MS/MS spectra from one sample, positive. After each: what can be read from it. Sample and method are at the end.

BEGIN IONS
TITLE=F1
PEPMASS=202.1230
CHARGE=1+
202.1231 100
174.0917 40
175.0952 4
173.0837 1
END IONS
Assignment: Tentatively 6-ethoxy-2,4-dimethylquinoline, CCOc1ccc2nc(C)cc(C)c2c1 (C13H15NO, [M+H]+). Likely class: Quinolines and derivatives. Estimated probability 0.67. Eluted at 7.7 min.
Candidates for C13H15NO [M+H]+, with the chance of each: 6-ethoxy-2,4-dimethylquinoline, CCOc1ccc2nc(C)cc(C)c2c1, p=0.67 | other, p=0.33
Assigned peaks: 202.1231 C13H16NO+ precursor | 174.0917 C11H12NO+ loss of C2H4

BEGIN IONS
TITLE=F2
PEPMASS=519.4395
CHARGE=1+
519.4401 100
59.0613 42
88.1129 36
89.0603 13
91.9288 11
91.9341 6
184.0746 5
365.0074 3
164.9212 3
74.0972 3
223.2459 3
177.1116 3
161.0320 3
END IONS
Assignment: Composition C31H60NaO4+; not identified further. Another ion of the same compound would help confirm this. Eluted at 7.7 min.

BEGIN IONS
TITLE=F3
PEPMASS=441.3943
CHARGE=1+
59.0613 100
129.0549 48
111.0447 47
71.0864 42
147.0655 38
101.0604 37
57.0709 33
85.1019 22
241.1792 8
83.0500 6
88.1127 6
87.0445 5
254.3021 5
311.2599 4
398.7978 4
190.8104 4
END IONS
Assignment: C27H53O4+; most likely C27H52O4 as [M+H]+. No structure assigned. Likely class: Fatty Acyls. Estimated probability 0.90. Eluted at 7.6 min.
Candidates for C27H52O4 [M+H]+, with the chance of each: CCCCCCCCCCCCCOC(=O)CCCCC(=O)OCCCCCCCC (in silico), p=0.14 | other, p=0.86
Assigned peaks: 311.2599 C19H35O3+ | 147.0655 C6H11O4+ | 129.0549 C6H9O3+ | 111.0447 C6H7O2+ | 101.0604 C5H9O2+ | 87.0445 C4H7O2+ | 85.1019 C6H13+ | 83.0500 C5H7O+ | 71.0864 C5H11+ | 57.0709 C4H9+

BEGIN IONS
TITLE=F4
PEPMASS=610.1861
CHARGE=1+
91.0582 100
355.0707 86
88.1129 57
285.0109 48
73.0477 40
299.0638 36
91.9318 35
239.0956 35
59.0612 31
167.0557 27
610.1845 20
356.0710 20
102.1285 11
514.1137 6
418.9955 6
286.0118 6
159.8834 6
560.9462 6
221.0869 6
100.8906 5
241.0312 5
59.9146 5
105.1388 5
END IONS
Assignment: Reads as siloxane background ion. Estimated probability 0.95. Eluted at 7.4 min.

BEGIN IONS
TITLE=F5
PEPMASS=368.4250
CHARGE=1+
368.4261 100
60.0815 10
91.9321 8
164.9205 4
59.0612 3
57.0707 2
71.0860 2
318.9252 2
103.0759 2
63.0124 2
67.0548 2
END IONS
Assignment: C25H54N+; most likely C25H54N as [M]+. No structure assigned. Eluted at 7.7 min.

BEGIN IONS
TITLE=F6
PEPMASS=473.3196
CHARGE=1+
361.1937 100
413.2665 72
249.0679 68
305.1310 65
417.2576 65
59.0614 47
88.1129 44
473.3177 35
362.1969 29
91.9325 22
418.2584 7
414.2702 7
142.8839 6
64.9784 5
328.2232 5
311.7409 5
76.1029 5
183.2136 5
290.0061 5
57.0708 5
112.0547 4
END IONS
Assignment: C29H46O3P+; most likely C29H45O3P as [M+H]+. No structure assigned. Likely class: Benzene and substituted derivatives. A better scan would help confirm this. Estimated probability 0.85. Eluted at 7.4 min.
Candidates for C29H45O3P [M+H]+, with the chance of each: CC(C)(C)c1ccc(OP(C)(=O)Oc2ccc(C(C)(C)C)cc2C(C)(C)C)c(C(C)(C)C)c1, p=0.20 | bis(2,4-ditert-butylphenyl) methyl phosphite, COP(Oc1ccc(C(C)(C)C)cc1C(C)(C)C)Oc1ccc(C(C)(C)C)cc1C(C)(C)C, p=0.11 | Cc1cc(C(C)(C)C)c(OP(O)Oc2ccc(C(C)(C)C)cc2C(C)(C)C)c(C(C)(C)C)c1, p=0.09 | other, p=0.60
Assigned peaks: 473.3177 C29H46O3P+ precursor | 417.2576 C25H38O3P+ loss of C4H8 | 361.1937 C21H30O3P+ | 305.1310 C17H22O3P+ | 249.0679 C13H14O3P+ | 57.0708 C4H9+

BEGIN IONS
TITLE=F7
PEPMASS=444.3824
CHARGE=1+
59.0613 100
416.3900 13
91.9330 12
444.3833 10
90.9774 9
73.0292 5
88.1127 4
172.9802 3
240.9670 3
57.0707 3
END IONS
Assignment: Ion formula probably C29H50NO2+. Another ion of the same compound would help confirm this. Much of the strong signal is not assigned to this ion. Eluted at 7.3 min.

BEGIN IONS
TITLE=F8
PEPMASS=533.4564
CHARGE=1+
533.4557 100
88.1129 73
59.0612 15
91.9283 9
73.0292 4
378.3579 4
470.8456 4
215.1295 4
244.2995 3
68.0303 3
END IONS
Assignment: Composition C32H62NaO4+; not identified further. Another ion of the same compound would help confirm this. Eluted at 7.5 min.

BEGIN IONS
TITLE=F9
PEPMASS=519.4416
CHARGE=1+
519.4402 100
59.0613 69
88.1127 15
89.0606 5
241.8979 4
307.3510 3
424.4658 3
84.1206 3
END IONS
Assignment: Composition C31H60NaO4+; not identified further. Another ion of the same compound would help confirm this. Eluted at 7.3 min.

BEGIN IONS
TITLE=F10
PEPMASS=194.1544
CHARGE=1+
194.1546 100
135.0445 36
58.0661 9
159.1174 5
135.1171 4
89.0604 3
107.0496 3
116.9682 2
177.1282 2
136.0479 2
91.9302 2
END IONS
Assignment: C12H20NO+; most likely C12H19NO as [M+H]+. No structure assigned. Eluted at 7.6 min.

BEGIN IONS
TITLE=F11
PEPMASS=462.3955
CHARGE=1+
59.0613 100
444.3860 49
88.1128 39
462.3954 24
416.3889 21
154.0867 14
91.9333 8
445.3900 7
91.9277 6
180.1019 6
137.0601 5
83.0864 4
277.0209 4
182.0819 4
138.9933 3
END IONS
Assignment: Composition C29H52NO3+; not identified further. A better scan would help confirm this. Estimated probability 0.94. Eluted at 7.3 min.
Assigned peaks: 462.3954 C29H52NO3+ precursor | 444.3860 C29H50NO2+ loss of H2O | 416.3889 C28H50NO+ loss of CH2O2 | 180.1019 C10H14NO2+ | 154.0867 C8H12NO2+ | 137.0601 C8H9O2+ | 88.1128 C5H14N+ | 83.0864 C6H11+

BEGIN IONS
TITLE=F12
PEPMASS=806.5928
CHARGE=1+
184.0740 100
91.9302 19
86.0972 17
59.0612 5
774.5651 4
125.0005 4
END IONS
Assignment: Tentatively the lipid PC 35:1;O2 (C43H84NO10P, [M+H]+). Estimated probability 0.56. Eluted at 7.5 min.
Assigned peaks: 774.5651 C42H81NO9P+ loss of CH4O | 184.0740 C5H15NO4P+ | 125.0005 C2H6O4P+ | 86.0972 C5H12N+

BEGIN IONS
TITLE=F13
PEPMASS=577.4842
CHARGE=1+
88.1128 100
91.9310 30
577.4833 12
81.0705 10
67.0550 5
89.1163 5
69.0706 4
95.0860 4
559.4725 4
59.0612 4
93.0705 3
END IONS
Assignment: Ion formula probably C36H65O5+. Another ion of the same compound would help confirm this. Much of the strong signal is not assigned to this ion. Eluted at 7.4 min.

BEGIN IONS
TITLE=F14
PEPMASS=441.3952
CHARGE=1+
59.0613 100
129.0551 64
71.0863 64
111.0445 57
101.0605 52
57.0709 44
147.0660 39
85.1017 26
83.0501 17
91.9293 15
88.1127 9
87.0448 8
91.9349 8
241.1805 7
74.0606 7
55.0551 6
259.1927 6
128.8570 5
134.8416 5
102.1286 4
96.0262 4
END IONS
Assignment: C27H53O4+; most likely C27H52O4 as [M+H]+. No structure assigned. Likely class: Fatty Acyls. Estimated probability 0.90. Eluted at 7.3 min.
Candidates for C27H52O4 [M+H]+, with the chance of each: CCCCCCCCCCCCCOC(=O)CCCCC(=O)OCCCCCCCC (in silico), p=0.14 | other, p=0.86
Assigned peaks: 259.1927 C14H27O4+ | 241.1805 C14H25O3+ | 147.0660 C6H11O4+ | 129.0551 C6H9O3+ | 111.0445 C6H7O2+ | 101.0605 C5H9O2+ | 87.0448 C4H7O2+ | 85.1017 C6H13+ | 83.0501 C5H7O+ | 71.0863 C5H11+ | 57.0709 C4H9+ | 55.0551 C4H7+

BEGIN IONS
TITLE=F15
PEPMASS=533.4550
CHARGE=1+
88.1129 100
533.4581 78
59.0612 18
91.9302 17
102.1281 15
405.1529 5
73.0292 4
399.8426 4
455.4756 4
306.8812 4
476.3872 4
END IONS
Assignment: Composition C32H62NaO4+; not identified further. Another ion of the same compound would help confirm this. Much of the strong signal is not assigned to this ion. Eluted at 7.6 min.

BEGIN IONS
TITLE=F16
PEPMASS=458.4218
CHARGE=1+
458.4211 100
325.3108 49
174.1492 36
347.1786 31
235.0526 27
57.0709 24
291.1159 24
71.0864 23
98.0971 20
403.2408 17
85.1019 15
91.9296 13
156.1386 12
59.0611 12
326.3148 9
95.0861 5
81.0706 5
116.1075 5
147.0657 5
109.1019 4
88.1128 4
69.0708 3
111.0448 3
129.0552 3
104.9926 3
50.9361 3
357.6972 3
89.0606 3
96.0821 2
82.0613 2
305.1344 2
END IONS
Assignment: Ion formula probably C27H56NO4+. A better scan would help confirm this. Estimated probability 0.79. Eluted at 7.6 min.
Assigned peaks: 458.4211 C27H56NO4+ precursor | 325.3108 C21H41O2+ | 174.1492 C9H20NO2+ | 156.1386 C9H18NO+ | 147.0657 C6H11O4+ | 129.0552 C6H9O3+ | 116.1075 C6H14NO+ | 111.0448 C6H7O2+ | 109.1019 C8H13+ | 98.0971 C6H12N+ | 96.0821 C6H10N+ | 95.0861 C7H11+ | 88.1128 C5H14N+ | 85.1019 C6H13+ | 81.0706 C6H9+ | 71.0864 C5H11+ | 69.0708 C5H9+ | 57.0709 C4H9+

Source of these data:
Organism or sample type: Homo sapiens
Mass spectrometer: Q-Exactive
Preparation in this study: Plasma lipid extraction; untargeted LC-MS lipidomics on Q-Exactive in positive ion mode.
Clinical group: normal control
Material: plasma
Method: positive mode LC-MS, Q-Exactive
Dataset: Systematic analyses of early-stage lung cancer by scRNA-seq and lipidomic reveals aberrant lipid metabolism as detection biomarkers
